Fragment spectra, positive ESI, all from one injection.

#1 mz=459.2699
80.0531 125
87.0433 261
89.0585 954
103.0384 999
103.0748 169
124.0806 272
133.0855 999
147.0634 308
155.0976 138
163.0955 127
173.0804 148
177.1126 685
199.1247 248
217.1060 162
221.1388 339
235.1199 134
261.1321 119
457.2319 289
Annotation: Low-mass fragments fit 103.0384 C4H7O3+, 89.0585 C4H9O2+, 87.0433 C4H7O2+. Formula: undetermined. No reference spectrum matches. It comes off at 210 s.

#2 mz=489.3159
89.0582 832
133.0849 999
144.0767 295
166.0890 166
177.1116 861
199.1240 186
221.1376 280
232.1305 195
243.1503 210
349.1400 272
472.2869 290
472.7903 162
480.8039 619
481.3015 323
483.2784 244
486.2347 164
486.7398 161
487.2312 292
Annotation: Losses from the precursor: NH3 to 472.2869. Formula: undetermined. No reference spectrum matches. It comes off at 211 s.

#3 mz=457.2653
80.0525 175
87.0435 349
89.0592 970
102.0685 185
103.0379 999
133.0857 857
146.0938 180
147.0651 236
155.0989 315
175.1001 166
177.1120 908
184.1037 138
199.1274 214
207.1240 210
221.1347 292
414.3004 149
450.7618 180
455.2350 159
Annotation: Best ion formula, uncertain: C20H41O11+. This scan alone may not settle the call. Confidence 0.68. It comes off at 211 s.
Peaks:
177.1120: C8H17O4+
147.0651: C6H11O4+
133.0857: C6H13O3+
103.0379: C4H7O3+
89.0592: C4H9O2+
87.0435: C4H7O2+

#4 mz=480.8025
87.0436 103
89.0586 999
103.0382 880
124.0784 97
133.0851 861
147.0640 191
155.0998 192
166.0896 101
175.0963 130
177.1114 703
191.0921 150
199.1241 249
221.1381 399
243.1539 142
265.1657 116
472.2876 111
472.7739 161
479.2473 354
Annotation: Low-mass fragments fit 103.0382 C4H7O3+, 89.0586 C4H9O2+, 87.0436 C4H7O2+. Formula: undetermined. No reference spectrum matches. It comes off at 212 s.

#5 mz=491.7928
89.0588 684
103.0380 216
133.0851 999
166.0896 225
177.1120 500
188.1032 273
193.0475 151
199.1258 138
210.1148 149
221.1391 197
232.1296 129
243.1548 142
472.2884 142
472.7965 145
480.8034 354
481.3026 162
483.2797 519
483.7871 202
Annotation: Low-mass fragments fit 103.0380 C4H7O3+, 89.0588 C4H9O2+. Formula: undetermined. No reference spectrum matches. It comes off at 212 s.

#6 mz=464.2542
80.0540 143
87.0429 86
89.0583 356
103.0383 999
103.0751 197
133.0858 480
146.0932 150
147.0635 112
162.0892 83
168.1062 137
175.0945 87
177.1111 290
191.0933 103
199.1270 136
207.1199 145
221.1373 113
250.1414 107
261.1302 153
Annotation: Low-mass fragments fit 103.0383 C4H7O3+, 87.0429 C4H7O2+. Formula: undetermined. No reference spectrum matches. It comes off at 212 s.

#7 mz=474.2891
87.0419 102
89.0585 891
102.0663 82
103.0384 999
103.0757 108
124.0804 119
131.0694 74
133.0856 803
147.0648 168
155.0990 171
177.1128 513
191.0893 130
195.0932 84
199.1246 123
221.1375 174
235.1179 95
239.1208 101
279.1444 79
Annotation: Best ion formula, uncertain: C20H44NO11+. Confidence 0.50. It comes off at 212 s.
Peaks:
235.1179: C10H19O6+
221.1375: C10H21O5+
177.1128: C8H17O4+
147.0648: C6H11O4+
133.0856: C6H13O3+
131.0694: C6H11O3+
103.0757: C5H11O2+
103.0384: C4H7O3+
89.0585: C4H9O2+

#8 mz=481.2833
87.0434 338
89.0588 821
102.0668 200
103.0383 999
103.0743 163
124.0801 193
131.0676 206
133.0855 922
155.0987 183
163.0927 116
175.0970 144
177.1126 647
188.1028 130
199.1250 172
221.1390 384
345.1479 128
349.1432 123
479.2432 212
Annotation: Low-mass fragments fit 103.0383 C4H7O3+, 89.0588 C4H9O2+, 87.0434 C4H7O2+. Formula: undetermined. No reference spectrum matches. It comes off at 213 s.

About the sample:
Sample origin: Homo sapiens
Instrument: maXis
Preparation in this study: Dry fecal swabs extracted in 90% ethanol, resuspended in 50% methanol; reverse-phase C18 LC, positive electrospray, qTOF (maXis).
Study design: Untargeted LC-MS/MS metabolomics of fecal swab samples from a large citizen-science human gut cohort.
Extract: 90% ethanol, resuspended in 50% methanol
Material: feces
Study: AmericanGut3K dataset
Keywords: Fecal
